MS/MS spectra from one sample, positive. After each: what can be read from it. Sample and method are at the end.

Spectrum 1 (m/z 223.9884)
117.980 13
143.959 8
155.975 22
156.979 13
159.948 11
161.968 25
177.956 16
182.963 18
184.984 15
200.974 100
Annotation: Likely inorganic or metal-containing ion. A better scan would help confirm this. Retention time: 884 s.

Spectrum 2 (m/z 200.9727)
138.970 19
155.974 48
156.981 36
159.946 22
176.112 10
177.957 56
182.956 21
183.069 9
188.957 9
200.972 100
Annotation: Likely inorganic or metal-containing ion. A better scan would help confirm this. Retention time: 884 s.

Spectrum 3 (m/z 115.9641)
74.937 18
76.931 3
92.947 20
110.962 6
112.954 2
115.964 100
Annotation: Likely inorganic or metal-containing ion. Retention time: 884 s.

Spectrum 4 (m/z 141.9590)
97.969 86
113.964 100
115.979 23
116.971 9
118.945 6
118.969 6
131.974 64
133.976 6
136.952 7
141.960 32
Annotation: Likely inorganic or metal-containing ion. Retention time: 887 s.

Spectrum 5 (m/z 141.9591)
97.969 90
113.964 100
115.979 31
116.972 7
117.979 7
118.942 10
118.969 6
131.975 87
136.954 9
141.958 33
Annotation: Likely inorganic or metal-containing ion. Retention time: 888 s.

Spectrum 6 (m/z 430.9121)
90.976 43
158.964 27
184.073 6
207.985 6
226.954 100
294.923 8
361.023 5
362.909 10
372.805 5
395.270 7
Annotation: Likely inorganic or metal-containing ion. Retention time: 882 s.

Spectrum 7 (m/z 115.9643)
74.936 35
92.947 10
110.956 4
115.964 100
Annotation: Probably not a sample metabolite as such: nickel adduct ion, NiC2H4NO+. Retention time: 883 s.

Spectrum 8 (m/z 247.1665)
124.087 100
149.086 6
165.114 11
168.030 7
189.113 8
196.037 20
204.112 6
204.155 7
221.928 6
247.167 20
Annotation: Ion formula C12H19N6+; adduct and structure open. A better scan would help confirm this. Retention time: 882 s.
Peak assignments: 124.087 C6H10N3+ (loss of C6H9N3); 165.114 C8H13N4+ (loss of C4H6N2); 189.113 C10H13N4+ (loss of C2H6N2); 247.167 precursor

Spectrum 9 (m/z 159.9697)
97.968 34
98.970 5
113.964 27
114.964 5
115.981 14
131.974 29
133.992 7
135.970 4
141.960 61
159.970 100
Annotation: Likely inorganic or metal-containing ion. Retention time: 889 s.

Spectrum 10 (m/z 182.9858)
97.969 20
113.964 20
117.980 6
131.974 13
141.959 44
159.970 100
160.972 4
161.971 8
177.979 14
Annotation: Likely inorganic or metal-containing ion. Retention time: 887 s.

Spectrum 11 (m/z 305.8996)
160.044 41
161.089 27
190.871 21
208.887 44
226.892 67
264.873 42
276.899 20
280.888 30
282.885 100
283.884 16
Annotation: Likely inorganic or metal-containing ion. A better scan would help confirm this. Retention time: 891 s.

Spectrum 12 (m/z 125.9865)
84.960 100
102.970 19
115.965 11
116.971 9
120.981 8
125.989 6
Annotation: Likely inorganic or metal-containing ion. Retention time: 895 s.

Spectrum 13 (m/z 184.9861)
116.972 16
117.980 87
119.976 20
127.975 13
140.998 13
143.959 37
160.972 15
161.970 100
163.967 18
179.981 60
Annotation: Likely inorganic or metal-containing ion. Retention time: 886 s.

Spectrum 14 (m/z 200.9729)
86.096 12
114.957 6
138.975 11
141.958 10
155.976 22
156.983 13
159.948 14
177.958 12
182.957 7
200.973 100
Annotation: Likely inorganic or metal-containing ion. A better scan would help confirm this. Retention time: 885 s.

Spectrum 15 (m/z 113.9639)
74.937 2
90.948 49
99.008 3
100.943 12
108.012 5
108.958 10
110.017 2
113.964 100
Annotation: Likely inorganic or metal-containing ion. Retention time: 887 s.

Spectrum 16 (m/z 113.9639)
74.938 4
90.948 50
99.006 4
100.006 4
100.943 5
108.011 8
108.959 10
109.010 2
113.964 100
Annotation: Probably not a sample metabolite as such: iron adduct ion, FeC2H4NO+. Retention time: 886 s.

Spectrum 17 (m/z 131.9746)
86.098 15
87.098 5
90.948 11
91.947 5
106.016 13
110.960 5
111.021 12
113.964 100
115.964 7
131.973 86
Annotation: Likely inorganic or metal-containing ion. Retention time: 889 s.

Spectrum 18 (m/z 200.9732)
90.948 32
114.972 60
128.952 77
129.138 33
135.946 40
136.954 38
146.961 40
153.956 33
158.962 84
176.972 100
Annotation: Likely inorganic or metal-containing ion. Retention time: 900 s.

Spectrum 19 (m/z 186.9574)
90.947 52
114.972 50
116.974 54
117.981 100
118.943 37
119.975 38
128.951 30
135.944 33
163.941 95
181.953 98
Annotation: Likely inorganic or metal-containing ion. Retention time: 900 s.

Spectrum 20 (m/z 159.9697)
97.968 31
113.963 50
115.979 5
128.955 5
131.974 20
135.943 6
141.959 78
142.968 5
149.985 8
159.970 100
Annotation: Likely inorganic or metal-containing ion. Retention time: 890 s.

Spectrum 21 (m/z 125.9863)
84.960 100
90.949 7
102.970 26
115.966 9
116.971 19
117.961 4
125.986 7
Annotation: Likely inorganic or metal-containing ion. Retention time: 893 s.

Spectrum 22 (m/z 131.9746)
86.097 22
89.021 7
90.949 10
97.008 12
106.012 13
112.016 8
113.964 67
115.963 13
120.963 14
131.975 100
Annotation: Likely inorganic or metal-containing ion. A better scan would help confirm this. Retention time: 887 s.

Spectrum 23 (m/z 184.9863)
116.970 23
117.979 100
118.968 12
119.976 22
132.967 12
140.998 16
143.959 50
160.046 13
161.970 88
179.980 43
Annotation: Likely inorganic or metal-containing ion. Retention time: 883 s.

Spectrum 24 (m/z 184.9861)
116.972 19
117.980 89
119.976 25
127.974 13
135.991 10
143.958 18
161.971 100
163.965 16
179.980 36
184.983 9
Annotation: Likely inorganic or metal-containing ion. Retention time: 884 s.

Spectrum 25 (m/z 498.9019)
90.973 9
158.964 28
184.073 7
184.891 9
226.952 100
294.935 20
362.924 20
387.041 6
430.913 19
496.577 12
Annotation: Likely inorganic or metal-containing ion. Retention time: 881 s.

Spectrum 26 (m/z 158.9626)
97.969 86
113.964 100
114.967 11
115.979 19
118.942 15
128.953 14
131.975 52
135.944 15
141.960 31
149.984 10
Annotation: Likely inorganic or metal-containing ion. Retention time: 898 s.

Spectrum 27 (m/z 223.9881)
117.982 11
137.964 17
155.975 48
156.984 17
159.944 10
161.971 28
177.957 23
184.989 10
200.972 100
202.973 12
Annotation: Likely inorganic or metal-containing ion. Retention time: 883 s.

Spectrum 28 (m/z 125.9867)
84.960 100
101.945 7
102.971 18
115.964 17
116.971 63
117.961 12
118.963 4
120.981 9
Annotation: Likely inorganic or metal-containing ion. Retention time: 891 s.

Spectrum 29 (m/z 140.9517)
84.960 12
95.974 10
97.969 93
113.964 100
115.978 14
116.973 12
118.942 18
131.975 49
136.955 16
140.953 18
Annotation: Likely inorganic or metal-containing ion. Retention time: 899 s.

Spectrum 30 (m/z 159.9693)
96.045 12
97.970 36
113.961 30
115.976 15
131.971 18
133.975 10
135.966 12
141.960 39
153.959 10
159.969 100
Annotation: Ion formula probably C4H2NO4S+. A better scan would help confirm this. Retention time: 886 s.

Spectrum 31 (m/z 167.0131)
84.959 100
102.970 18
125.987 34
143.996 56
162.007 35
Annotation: Likely inorganic or metal-containing ion. Retention time: 894 s.

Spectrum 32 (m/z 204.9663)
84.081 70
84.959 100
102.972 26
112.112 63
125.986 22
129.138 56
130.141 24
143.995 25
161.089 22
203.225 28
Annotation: Unknown. Retention time: 899 s.

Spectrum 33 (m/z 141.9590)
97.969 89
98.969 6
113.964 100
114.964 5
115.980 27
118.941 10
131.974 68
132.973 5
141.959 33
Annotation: Likely inorganic or metal-containing ion. Retention time: 890 s.

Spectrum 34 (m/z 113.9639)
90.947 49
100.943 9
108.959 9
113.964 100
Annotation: Probably not a sample metabolite as such: iron adduct ion, FeC2H4NO+. Retention time: 888 s.

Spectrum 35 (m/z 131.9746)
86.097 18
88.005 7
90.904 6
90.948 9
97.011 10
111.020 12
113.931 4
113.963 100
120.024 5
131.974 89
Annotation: Likely inorganic or metal-containing ion. Retention time: 890 s.

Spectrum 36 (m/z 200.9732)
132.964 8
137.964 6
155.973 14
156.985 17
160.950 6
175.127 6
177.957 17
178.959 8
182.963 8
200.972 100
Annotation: Likely inorganic or metal-containing ion. A better scan would help confirm this. Retention time: 883 s.

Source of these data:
Source: Mus musculus
Instrument: maXis
Preparation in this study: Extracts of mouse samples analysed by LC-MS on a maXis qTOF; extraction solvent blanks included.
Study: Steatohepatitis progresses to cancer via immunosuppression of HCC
